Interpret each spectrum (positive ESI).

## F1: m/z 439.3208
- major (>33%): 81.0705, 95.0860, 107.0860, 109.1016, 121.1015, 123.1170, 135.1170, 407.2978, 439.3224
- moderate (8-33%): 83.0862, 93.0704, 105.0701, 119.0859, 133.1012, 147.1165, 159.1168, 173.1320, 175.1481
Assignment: Assigned ions: 121.1015 C9H13+, 109.1016 C8H13+, 95.0860 C7H11+, 81.0705 C6H9+. The ion is C29H43O3+. Retention time: 11.6 min.

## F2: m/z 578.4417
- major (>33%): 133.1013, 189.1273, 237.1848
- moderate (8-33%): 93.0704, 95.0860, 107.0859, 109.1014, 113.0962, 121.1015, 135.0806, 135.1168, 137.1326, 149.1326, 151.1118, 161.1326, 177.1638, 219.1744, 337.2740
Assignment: Fragments: 237.1848 C15H25O2+, 219.1744 C15H23O+, 189.1273 C13H17O+, 137.1326 C10H17+, 133.1013 C10H13+, 95.0860 C7H11+. Ion C34H60NO6+, likely [M+NH4]+ of C34H56O6; structure open. Retention time: 11.5 min.

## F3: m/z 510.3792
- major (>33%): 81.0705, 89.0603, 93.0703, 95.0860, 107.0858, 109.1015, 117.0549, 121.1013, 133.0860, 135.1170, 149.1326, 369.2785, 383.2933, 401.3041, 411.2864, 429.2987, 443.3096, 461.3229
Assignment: Main product ions: 401.3041 C26H41O3+, 121.1013 C9H13+, 117.0549 C5H9O3+, 109.1015 C8H13+, 107.0858 C8H11+, 95.0860 C7H11+. Ion C29H52NO6+, likely [M+NH4]+ of C29H48O6; structure open. Retention time: 11.5 min.

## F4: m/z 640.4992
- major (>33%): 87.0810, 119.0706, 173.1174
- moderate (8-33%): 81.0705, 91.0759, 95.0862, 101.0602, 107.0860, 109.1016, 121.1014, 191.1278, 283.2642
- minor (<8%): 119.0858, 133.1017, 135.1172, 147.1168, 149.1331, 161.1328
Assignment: Low-mass fragments fit 173.1174 C9H17O3+, 135.1172 C10H15+, 133.1017 C10H13+, 121.1014 C9H13+, 119.0706 C5H11O3+, 109.1016 C8H13+, 107.0860 C8H11+, 101.0602 C5H9O2+. Retention time: 11.6 min.

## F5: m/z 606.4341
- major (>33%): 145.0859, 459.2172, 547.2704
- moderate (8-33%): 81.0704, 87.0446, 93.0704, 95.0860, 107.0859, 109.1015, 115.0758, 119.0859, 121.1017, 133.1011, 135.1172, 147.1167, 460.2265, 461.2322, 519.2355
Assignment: Low-mass fragments fit 145.0859 C7H13O3+, 121.1017 C9H13+, 115.0758 C6H11O2+, 109.1015 C8H13+, 107.0859 C8H11+, 95.0860 C7H11+, 87.0446 C4H7O2+, 81.0704 C6H9+. Retention time: 11.6 min.

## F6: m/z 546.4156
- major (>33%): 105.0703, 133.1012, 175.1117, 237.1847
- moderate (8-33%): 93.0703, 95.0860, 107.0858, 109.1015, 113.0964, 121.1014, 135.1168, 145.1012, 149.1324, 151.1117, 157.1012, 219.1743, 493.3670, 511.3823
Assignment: Main product ions: 237.1847 C15H25O2+, 175.1117 C12H15O+, 133.1012 C10H13+, 105.0703 C8H9+. Ion C33H56NO5+, likely [M+NH4]+ of C33H52O5; structure open. Retention time: 11.5 min.

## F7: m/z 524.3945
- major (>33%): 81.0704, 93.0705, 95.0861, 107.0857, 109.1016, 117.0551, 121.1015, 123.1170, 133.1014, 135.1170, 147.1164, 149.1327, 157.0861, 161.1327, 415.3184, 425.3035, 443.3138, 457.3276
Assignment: Assigned ions: 157.0861 C8H13O3+, 121.1015 C9H13+, 109.1016 C8H13+, 107.0857 C8H11+, 95.0861 C7H11+, 81.0704 C6H9+. Tentative composition C30H54NO6+. Retention time: 11.6 min.

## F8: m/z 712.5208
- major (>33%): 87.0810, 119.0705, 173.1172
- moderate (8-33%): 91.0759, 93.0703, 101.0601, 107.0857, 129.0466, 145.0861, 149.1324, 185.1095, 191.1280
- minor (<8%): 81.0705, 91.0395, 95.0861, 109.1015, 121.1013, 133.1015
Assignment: Low-mass fragments fit 173.1172 C9H17O3+, 149.1324 C11H17+, 145.0861 C7H13O3+, 119.0705 C5H11O3+, 107.0857 C8H11+, 101.0601 C5H9O2+, 93.0703 C7H9+, 91.0759 C4H11O2+. Retention time: 11.6 min.

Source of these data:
Source given for the study: environmental samples
Instrument: Q Exactive
Preparation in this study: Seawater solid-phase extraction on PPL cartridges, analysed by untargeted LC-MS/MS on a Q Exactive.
Material: coastal sea water DOM
Extract: PPL solid-phase extraction
Dataset: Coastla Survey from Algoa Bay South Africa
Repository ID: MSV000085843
